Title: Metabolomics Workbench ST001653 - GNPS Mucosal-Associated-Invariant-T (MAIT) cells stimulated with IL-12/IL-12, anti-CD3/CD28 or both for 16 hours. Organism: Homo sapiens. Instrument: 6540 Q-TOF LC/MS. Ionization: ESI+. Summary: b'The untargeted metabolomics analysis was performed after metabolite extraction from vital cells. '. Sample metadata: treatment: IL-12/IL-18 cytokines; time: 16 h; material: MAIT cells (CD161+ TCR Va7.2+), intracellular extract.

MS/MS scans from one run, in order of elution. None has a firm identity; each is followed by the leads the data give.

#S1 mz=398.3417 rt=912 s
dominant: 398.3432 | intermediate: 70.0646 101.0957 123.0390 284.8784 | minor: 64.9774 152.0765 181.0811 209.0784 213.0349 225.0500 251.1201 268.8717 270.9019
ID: Best ion formula, uncertain: C27H44NO+.

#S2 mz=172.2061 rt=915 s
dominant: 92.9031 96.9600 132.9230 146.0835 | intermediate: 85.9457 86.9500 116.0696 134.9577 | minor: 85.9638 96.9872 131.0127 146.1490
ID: Best ion formula, uncertain: C11H26N+. Much of the strong signal is not assigned to this ion.

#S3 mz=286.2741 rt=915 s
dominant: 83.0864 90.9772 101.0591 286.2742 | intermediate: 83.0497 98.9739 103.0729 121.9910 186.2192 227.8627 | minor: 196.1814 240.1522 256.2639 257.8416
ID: Best ion formula, uncertain: C17H36NO2+.

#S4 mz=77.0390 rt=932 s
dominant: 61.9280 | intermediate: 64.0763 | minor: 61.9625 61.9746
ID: Best ion formula, uncertain: C6H5+. May be an in-source fragment. Much of the strong signal is not assigned to this ion.

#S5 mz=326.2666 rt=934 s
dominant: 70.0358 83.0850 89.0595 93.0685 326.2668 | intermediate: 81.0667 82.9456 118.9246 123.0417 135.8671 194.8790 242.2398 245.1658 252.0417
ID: Composition C17H37NNaO3+; not identified further. This ion alone may not settle the call.

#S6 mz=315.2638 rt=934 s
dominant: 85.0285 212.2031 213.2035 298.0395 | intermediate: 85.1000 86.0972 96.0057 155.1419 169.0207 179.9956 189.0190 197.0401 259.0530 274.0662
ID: Best ion formula, uncertain: C17H35N2O3+. This scan alone may not settle the call. Much of the strong signal is not assigned to this ion.

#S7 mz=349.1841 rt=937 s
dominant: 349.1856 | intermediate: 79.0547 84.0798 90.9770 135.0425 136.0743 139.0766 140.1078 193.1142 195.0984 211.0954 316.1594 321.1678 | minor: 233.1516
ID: Not annotated.

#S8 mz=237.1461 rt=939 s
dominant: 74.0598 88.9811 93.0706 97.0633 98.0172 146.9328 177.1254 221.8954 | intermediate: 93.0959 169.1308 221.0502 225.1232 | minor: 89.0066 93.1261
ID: Mass differences fit C2H4O2 to 177.1254.

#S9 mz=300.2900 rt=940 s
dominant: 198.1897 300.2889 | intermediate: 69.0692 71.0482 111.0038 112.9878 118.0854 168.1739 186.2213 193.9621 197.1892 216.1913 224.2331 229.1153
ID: Likely formula C18H37NO2 ([M+H]+, ion C18H38NO2+).

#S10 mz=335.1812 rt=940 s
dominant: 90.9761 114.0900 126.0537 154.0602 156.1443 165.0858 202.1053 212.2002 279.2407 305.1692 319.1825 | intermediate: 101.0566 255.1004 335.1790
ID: No annotation.

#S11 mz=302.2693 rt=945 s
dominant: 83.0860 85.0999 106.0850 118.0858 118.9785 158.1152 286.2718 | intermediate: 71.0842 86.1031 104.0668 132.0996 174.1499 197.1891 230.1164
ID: Best ion formula, uncertain: C17H36NO3+.

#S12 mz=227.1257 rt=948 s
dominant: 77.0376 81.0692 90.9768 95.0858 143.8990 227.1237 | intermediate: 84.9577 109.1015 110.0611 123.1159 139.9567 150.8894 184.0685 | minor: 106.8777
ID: Mass differences fit C6H10O4 to 81.0692.

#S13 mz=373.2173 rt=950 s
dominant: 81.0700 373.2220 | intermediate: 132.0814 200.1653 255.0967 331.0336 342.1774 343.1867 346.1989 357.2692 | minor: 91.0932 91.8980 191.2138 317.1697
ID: No annotation.

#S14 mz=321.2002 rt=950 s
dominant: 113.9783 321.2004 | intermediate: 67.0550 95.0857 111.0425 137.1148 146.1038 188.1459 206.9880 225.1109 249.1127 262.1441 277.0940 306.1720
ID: Not annotated.

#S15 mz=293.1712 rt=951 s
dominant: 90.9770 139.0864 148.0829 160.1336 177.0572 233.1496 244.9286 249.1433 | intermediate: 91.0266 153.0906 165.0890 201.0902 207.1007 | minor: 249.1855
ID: Mass differences fit C2H4O2 to 233.1496.

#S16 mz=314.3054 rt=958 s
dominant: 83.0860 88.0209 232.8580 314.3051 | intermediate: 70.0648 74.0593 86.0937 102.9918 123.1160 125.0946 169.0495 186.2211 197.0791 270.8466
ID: Best ion formula, uncertain: C19H40NO2+.

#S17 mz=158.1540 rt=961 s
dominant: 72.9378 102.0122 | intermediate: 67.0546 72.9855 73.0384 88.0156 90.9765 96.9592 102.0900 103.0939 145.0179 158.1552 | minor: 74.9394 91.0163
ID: Best ion formula, uncertain: C9H20NO+. This scan alone may not settle the call. Much of the strong signal is not assigned to this ion.

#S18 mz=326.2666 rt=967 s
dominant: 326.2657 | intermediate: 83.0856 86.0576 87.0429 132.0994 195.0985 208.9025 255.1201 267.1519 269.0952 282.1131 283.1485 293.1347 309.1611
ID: Composition C17H37NNaO3+; not identified further. This ion alone may not settle the call.

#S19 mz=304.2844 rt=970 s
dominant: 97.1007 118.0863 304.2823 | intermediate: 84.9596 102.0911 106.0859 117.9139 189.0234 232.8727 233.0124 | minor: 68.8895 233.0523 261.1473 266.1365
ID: Candidate ion formulas, none certain: C17H38NO3+ 0.48.

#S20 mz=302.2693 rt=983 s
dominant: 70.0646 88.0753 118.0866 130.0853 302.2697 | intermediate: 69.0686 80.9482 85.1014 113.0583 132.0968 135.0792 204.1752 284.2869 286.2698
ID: Likely formula C17H35NO3 ([M+H]+, ion C17H36NO3+).
Annotated peaks: 70.0646 = C4H8N+ | 85.1014 = C6H13+ | 88.0753 = C4H10NO+ | 118.0866 = C5H12NO2+ | 130.0853 = C6H12NO2+ | 204.1752 = C14H22N+ | 302.2697 = C17H36NO3+ precursor

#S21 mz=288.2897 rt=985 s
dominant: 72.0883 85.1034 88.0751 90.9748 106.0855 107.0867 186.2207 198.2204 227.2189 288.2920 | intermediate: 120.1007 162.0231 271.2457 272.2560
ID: Not annotated.

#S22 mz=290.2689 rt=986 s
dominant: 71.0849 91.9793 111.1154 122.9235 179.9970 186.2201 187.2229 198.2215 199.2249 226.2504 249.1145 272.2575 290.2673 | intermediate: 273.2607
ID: Best ion formula, uncertain: C16H36NO3+.

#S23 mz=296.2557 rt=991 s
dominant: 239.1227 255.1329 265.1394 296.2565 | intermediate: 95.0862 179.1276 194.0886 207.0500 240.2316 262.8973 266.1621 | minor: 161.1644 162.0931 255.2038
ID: Composition C16H35NNaO2+; not identified further. This ion alone may not settle the call. Much of the strong signal is not assigned to this ion.

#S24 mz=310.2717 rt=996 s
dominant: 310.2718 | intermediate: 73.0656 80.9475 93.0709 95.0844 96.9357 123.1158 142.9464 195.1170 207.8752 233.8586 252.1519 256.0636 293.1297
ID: Composition C17H37NNaO2+; not identified further. This ion alone may not settle the call.

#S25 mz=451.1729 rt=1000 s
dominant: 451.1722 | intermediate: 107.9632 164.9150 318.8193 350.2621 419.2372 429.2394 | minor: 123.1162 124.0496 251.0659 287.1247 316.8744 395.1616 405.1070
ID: No confident match or formula.

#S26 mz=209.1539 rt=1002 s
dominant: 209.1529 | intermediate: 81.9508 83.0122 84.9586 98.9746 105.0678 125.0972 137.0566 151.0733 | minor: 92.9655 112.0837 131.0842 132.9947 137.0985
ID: Best ion formula, uncertain: C13H21O2+. This scan alone may not settle the call.

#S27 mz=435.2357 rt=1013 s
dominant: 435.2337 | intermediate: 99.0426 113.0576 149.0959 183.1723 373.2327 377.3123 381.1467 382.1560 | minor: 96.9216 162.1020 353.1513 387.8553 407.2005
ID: Not annotated.

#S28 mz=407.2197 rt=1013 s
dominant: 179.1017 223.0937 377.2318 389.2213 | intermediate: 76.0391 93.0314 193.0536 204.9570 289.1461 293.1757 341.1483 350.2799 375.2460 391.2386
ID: Not annotated.

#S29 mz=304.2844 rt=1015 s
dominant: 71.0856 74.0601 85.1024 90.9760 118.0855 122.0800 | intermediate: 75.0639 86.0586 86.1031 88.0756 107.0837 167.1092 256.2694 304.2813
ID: Best ion formula, uncertain: C17H38NO3+.
